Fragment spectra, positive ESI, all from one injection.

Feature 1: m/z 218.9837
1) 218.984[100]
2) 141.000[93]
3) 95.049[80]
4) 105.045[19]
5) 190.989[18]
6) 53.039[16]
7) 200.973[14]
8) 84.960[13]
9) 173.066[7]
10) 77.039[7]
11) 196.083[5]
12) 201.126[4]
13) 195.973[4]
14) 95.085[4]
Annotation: Best ion formula, uncertain: C7H4N2NaO3S+. The call may need more than this one scan. Much of the strong signal is not assigned to this ion. tR 4.8 min.

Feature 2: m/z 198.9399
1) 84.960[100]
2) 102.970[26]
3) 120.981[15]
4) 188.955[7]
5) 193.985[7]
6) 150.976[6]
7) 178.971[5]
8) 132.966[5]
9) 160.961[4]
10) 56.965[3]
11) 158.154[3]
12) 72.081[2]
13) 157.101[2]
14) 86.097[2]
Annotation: Reads as inorganic or metal-containing ion. Estimated probability 0.80. tR 4.8 min.

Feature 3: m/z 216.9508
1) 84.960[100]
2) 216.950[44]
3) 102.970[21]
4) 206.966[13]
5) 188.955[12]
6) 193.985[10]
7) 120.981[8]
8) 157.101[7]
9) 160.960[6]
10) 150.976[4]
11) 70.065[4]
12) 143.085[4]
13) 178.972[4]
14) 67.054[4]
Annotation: Reads as inorganic or metal-containing ion. Estimated probability 0.80. tR 4.8 min.

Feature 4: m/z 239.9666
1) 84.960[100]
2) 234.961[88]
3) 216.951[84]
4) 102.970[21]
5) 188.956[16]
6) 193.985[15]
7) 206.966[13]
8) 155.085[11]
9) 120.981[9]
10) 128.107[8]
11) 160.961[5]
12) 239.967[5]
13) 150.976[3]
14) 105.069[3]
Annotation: Reads as inorganic or metal-containing ion. Estimated probability 0.80. tR 4.8 min.

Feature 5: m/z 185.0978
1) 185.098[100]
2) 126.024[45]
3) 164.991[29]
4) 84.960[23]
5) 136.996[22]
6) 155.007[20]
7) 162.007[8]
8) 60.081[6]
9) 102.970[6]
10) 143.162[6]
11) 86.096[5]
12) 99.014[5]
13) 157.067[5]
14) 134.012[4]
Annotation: Precursor loses C2H4 to 157.067, C3H9N to 126.024. Small ions: 60.081 C3H10N+. tR 4.8 min.

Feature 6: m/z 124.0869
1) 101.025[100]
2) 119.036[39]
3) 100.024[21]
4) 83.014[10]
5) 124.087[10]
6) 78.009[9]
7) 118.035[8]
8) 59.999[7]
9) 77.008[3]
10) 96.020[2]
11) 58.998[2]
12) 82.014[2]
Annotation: Best ion formula, uncertain: C6H10N3+. The call may need more than this one scan. Much of the strong signal is not assigned to this ion. tR 4.8 min.

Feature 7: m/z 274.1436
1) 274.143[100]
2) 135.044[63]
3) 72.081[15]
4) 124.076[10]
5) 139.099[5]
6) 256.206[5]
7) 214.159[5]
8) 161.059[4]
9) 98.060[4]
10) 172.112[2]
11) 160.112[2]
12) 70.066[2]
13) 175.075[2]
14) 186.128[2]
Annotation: [M+H]+ of C16H19NO3; best candidate, uncertain: Piperamide-C5:1, O=C(C=CCCc1ccc2c(c1)OCO2)N1CCCC1. Likely class: Benzodioxoles. Estimated probability 0.66. tR 4.8 min.
Peak formulas, by exact mass: 72.081 C4H10N+; 98.060 C5H8NO+; 124.076 C7H10NO+; 135.044 C8H7O2+; 161.059 C10H9O2+; 274.143 precursor
Possible structures for C16H19NO3 [M+H]+ (probability): Piperamide-C5:1, O=C(C=CCCc1ccc2c(c1)OCO2)N1CCCC1: 0.66; none of these: 0.34

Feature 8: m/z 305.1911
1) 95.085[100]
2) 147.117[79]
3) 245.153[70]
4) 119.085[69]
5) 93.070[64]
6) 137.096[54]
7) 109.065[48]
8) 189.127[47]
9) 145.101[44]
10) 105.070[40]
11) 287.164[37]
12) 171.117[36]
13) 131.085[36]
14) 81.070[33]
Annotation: Small ions: 171.117 C13H15+, 147.117 C11H15+, 145.101 C11H13+, 137.096 C9H13O+, 131.085 C10H11+, 119.085 C9H11+, 109.065 C7H9O+, 105.070 C8H9+, 95.085 C7H11+, 93.070 C7H9+, 81.070 C6H9+. Tentative formulas, best first: C19H26FO2+ 0.20. tR 4.8 min.

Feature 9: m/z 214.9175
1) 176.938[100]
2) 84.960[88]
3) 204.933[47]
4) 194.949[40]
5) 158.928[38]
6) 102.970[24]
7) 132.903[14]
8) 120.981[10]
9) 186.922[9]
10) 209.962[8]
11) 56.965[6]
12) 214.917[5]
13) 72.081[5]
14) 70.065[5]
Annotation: Reads as inorganic or metal-containing ion. Estimated probability 0.80. tR 4.8 min.

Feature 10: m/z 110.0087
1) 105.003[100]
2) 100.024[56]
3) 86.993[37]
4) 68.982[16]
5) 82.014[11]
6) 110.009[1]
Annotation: Likely magnesium adduct ion: MgC3H4NO2+. Estimated probability 0.96. tR 4.9 min.

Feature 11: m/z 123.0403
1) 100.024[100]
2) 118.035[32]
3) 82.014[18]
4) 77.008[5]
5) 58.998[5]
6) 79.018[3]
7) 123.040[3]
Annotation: Likely magnesium adduct ion: MgC4H7N2O+. Estimated probability 0.89. tR 4.9 min.

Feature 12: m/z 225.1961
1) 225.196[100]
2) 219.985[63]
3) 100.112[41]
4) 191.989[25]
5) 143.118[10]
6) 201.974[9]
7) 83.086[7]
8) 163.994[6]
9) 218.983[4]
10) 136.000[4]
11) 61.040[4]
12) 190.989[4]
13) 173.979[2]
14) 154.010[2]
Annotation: Best ion formula, uncertain: C13H25N2O+. tR 4.9 min.

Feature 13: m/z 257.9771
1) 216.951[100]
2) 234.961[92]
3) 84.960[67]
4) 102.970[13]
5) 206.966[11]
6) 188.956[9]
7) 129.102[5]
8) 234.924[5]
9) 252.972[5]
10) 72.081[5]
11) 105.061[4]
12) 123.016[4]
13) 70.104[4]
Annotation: Reads as inorganic or metal-containing ion. Estimated probability 0.80. tR 4.9 min.

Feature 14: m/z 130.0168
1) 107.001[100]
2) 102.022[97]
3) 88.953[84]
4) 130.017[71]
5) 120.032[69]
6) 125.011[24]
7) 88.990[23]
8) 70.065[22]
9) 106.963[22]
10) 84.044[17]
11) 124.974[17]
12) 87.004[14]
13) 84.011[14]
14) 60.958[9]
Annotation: Precursor loses CO to 102.022, CH2O2 to 84.011. tR 4.9 min.

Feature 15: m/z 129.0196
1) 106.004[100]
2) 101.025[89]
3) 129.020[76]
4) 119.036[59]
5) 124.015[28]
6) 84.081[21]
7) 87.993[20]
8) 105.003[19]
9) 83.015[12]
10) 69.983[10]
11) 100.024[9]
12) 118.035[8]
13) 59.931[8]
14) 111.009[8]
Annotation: Precursor loses CO to 101.025, CH2O2 to 83.015. tR 4.9 min.

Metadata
Source given for the study: environmental samples
Instrument: Q Exactive
Preparation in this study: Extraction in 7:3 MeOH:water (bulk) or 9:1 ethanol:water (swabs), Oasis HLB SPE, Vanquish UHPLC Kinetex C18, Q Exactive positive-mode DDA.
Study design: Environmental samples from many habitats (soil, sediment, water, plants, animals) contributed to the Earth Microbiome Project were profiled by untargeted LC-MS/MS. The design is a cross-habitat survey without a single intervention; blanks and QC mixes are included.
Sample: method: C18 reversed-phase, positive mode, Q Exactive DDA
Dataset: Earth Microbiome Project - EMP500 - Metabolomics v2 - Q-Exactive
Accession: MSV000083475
